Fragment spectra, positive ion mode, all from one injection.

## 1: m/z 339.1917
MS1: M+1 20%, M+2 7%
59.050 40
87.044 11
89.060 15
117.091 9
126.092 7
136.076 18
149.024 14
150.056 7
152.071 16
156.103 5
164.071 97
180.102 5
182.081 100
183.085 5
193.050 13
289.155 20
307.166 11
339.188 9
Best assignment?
Neutral losses: CH4O to 307.166. Tentative formulas, best first: C17H27N2O5+ 0.74. The first would be C17H26N2O5 as [M+H]+. Assuming C17H27N2O5+: assigned ions: 289.155 C16H21N2O3+, 182.081 C9H12NO3+, 164.071 C9H10NO2+, 59.050 C3H7O+. Observed at 494 s. Energy setting: 30.

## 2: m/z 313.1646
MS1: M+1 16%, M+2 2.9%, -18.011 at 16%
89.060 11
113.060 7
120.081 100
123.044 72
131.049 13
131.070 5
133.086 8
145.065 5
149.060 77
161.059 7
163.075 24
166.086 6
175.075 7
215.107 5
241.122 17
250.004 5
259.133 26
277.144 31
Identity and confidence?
Neutral losses: 2 H2O to 277.144, 3 H2O to 259.133. Small ions: 131.070 C6H11O3+, 123.044 C7H7O2+, 120.081 C8H10N+, 113.060 C6H9O2+, 89.060 C4H9O2+. Often a marker: 120.081 (phenylalanine immonium); isomers are possible. Observed at 425 s. Energy setting: 30.

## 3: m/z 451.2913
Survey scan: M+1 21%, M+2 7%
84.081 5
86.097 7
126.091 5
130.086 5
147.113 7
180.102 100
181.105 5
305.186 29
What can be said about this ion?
Tentative formulas, best first: C23H39N4O5+ 0.65. The first would be C23H38N4O5 as [M+H]+. Assuming C23H39N4O5+: peaks explained: 305.186 C17H25N2O3+, 180.102 C10H14NO2+. Observed at 437 s. Energy setting: 30.

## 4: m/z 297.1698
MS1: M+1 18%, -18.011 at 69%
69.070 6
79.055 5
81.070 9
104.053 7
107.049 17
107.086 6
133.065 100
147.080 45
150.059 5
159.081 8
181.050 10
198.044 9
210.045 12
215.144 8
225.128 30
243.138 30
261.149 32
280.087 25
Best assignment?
Neutral losses: 2 H2O to 261.149, 3 H2O to 243.138. Ion formula probably C16H25O5+. Another ion of the same compound would help confirm this. Observed at 491 s. Energy setting: 30.

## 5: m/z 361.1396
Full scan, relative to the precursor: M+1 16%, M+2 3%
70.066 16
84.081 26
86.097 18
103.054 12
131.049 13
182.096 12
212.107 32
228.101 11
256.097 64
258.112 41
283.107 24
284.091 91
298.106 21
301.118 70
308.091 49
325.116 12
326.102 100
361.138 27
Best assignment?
Neutral losses: H2O + NH3 to 326.102, C2H4O2 to 301.118. Tentative formulas, best first: C18H21N2O6+ 0.74. The first would be C18H20N2O6 as [M+H]+. Assuming C18H21N2O6+: fragments: 326.102 C18H16NO5+, 301.118 C16H17N2O4+, 284.091 C16H14NO4+, 256.097 C15H14NO3+. Observed at 436 s. Energy setting: 30.

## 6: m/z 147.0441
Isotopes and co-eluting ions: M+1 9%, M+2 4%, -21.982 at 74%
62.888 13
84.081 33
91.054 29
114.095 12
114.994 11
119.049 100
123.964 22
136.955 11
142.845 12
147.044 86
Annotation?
Neutral losses: CO to 119.049. Small ions: 91.054 C7H7+, 84.081 C5H10N+. Often a marker: 91.054 (benzyl or tropylium), 84.081 (lysine or pipecolate immonium); isomers are possible. Observed at 403 s. Energy setting: 30.

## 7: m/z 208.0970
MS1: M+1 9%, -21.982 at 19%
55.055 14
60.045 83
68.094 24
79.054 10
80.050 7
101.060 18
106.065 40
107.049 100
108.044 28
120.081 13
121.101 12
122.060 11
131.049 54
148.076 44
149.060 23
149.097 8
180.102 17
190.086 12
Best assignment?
Neutral losses: H2O to 190.086, CO to 180.102, C2H4O2 to 148.076, C5H7NO3 to 79.054. Assigned ions: 131.049 C9H7O+, 107.049 C7H7O+, 60.045 C2H6NO+. [M+H]+ of C11H13NO3; best candidate, uncertain: 3-acetamido-3-phenylpropanoic acid, CC(=O)NC(CC(=O)O)c1ccccc1. Observed at 387 s. Energy setting: 30.
Possible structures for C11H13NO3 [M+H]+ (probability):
- 0.59 3-acetamido-3-phenylpropanoic acid, CC(=O)NC(CC(=O)O)c1ccccc1
- 0.41 none of these

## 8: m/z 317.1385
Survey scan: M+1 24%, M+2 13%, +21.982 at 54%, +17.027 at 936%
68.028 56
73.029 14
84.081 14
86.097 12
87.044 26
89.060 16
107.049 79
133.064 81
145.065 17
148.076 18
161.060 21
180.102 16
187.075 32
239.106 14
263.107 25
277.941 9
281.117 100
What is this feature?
Neutral losses: 2 H2O to 281.117, 3 H2O to 263.107. Small ions: 107.049 C7H7O+, 89.060 C4H9O2+, 87.044 C4H7O2+, 86.097 C5H12N+, 84.081 C5H10N+, 73.029 C3H5O2+. Often a marker: 89.060 (polyethylene glycol unit); isomers are possible. Observed at 482 s. Energy setting: 30.

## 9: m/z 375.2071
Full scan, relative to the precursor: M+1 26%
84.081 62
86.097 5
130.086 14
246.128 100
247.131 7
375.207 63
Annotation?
Tentative formulas, best first: C24H27N2O2+ 0.89. The first would be C24H26N2O2 as [M+H]+. Assuming C24H27N2O2+: fragments: 246.128 C18H16N+, 84.081 C5H10N+. Observed at 423 s. Energy setting: 30.

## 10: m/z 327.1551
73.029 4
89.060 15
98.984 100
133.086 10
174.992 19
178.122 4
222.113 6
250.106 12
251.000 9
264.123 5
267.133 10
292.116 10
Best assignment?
Ion formula probably C15H23N2O6+. This spectrum alone may not be enough to confirm it. Some main peaks are unassigned, so the spectrum may be mixed. The spectrum may be mixed. Observed at 424 s. Energy setting: 30.

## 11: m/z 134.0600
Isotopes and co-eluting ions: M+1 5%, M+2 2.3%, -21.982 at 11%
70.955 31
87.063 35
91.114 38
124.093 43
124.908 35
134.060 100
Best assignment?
Ion formula probably C8H8NO+. Some main peaks are unassigned, so the spectrum may be mixed. Observed at 407 s. Energy setting: 30.

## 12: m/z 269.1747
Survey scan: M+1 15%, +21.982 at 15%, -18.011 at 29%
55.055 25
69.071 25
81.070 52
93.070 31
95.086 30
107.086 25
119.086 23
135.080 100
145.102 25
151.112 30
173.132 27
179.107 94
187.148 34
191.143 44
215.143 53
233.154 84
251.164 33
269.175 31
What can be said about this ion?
Neutral losses: H2O to 251.164, 2 H2O to 233.154, 3 H2O to 215.143. Small ions: 151.112 C10H15O+, 135.080 C9H11O+, 119.086 C9H11+, 107.086 C8H11+, 95.086 C7H11+, 93.070 C7H9+, 81.070 C6H9+, 69.071 C5H9+. Observed at 435 s. Energy setting: 30.

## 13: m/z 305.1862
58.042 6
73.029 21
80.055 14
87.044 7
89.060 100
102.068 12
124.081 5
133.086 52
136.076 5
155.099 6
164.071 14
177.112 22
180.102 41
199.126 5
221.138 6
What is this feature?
Small ions: 89.060 C4H9O2+, 87.044 C4H7O2+, 73.029 C3H5O2+. Often a marker: 89.060 (polyethylene glycol unit); isomers are possible. The spectrum may be mixed. Observed at 433 s. Energy setting: 30.

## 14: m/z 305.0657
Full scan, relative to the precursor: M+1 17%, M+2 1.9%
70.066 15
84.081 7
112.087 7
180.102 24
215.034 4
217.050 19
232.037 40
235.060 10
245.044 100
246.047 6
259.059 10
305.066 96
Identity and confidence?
Neutral losses: C2H4O2 to 245.044. Small ions: 112.087 C5H10N3+, 84.081 C5H10N+, 70.066 C4H8N+. Observed at 395 s. Energy setting: 30.

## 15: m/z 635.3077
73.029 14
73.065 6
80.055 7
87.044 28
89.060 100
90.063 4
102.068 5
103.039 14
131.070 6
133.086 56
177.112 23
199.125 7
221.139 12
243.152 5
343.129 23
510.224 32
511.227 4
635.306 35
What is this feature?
Small ions: 131.070 C6H11O3+, 103.039 C4H7O3+, 89.060 C4H9O2+, 87.044 C4H7O2+, 73.065 C4H9O+, 73.029 C3H5O2+. Often a marker: 89.060 (polyethylene glycol unit); isomers are possible. The spectrum may be mixed. Observed at 557 s. Energy setting: 30.

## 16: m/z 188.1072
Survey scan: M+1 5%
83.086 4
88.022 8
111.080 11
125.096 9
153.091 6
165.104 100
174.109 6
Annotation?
Ion formula probably C12H14NO+. This spectrum alone may not be enough to confirm it. Some main peaks are unassigned, so the spectrum may be mixed. Observed at 424 s. Energy setting: 30.

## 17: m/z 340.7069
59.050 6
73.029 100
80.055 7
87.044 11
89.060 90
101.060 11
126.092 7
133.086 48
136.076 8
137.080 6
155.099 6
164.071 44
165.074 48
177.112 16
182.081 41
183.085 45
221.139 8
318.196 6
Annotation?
Small ions: 136.076 C8H10NO+, 126.092 C7H12NO+, 101.060 C5H9O2+, 89.060 C4H9O2+, 87.044 C4H7O2+, 73.029 C3H5O2+, 59.050 C3H7O+. Often a marker: 89.060 (polyethylene glycol unit); isomers are possible. The spectrum may be mixed. Observed at 498 s. Energy setting: 30.

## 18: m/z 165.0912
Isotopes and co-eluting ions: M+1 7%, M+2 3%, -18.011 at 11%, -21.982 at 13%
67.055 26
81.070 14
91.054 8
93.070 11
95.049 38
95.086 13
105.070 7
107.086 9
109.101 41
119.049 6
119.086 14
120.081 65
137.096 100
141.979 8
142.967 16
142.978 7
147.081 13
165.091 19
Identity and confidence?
Neutral losses: H2O to 147.081, CO to 137.096, CH2O2 to 119.086. Small ions: 137.096 C9H13O+, 120.081 C8H10N+, 119.086 C9H11+, 109.101 C8H13+, 95.086 C7H11+, 95.049 C6H7O+, 81.070 C6H9+, 67.055 C5H7+. Often a marker: 120.081 (phenylalanine immonium); isomers are possible. Observed at 526 s. Energy setting: 30.

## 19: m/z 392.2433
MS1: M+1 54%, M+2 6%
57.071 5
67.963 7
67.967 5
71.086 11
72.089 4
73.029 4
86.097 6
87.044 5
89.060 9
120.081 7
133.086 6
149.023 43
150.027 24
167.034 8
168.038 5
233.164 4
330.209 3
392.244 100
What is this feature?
Ion formula probably C22H34NO5+. This spectrum alone may not be enough to confirm it. Observed at 511 s. Energy setting: 30.

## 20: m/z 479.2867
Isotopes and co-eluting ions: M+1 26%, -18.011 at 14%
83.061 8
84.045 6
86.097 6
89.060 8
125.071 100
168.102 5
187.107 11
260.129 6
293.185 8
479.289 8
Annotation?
Small ions: 125.071 C6H9N2O+, 89.060 C4H9O2+, 86.097 C5H12N+, 84.045 C4H6NO+, 83.061 C4H7N2+. Tentative formulas, best first: C24H39N4O6+ 0.23. Observed at 458 s. Energy setting: 30.

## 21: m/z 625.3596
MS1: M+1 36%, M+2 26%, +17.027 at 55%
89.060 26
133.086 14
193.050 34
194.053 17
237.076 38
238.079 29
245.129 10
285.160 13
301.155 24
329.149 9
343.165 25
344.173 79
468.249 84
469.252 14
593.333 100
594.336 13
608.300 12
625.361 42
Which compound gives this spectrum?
Neutral losses: CH4O to 593.333. Ion formula probably C28H58NaO11S+. This spectrum alone may not be enough to confirm it. Observed at 560 s. Energy setting: 30.

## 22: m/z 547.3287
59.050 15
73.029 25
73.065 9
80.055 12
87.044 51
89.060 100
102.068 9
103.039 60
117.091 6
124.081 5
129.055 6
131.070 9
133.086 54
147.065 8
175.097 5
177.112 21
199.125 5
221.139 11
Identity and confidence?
Fragments: 103.039 C4H7O3+, 89.060 C4H9O2+, 87.044 C4H7O2+. Likely dodecaethylene glycol, OCCOCCOCCOCCOCCOCCOCCOCCOCCOCCOCCOCCO or a close isomer (C24H50O13, [M+H]+). The spectrum may be mixed. Observed at 598 s. Energy setting: 30.
Possible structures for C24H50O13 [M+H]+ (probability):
- 0.42 dodecaethylene glycol, OCCOCCOCCOCCOCCOCCOCCOCCOCCOCCOCCOCCO
- 0.58 none of these

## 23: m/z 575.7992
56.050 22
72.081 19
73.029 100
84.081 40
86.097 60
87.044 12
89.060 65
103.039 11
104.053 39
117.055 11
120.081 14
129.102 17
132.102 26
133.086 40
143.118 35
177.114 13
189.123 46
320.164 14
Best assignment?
Small ions: 143.118 C7H15N2O+, 132.102 C6H14NO2+, 89.060 C4H9O2+, 86.097 C5H12N+, 84.081 C5H10N+, 73.029 C3H5O2+, 72.081 C4H10N+, 56.050 C3H6N+. Often a marker: 89.060 (polyethylene glycol unit), 86.097 (leucine or isoleucine immonium), 84.081 (lysine or pipecolate immonium); isomers are possible. The spectrum may be mixed. Observed at 478 s. Energy setting: 30.

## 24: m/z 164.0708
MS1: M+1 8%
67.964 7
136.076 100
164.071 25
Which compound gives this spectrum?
Neutral losses: CO to 136.076. Ion formula probably C9H10NO2+. This scan alone may not settle the call. Observed at 508 s. Energy setting: 30.

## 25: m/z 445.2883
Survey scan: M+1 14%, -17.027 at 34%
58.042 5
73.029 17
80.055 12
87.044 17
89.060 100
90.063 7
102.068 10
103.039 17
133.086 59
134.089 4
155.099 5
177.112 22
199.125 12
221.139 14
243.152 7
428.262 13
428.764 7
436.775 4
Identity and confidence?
Likely multiply charged ion. Another ion of the same compound would help confirm this. Observed at 500 s. Energy setting: 30.

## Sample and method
Instrument: Thermo Scientific Q Exactive Plus
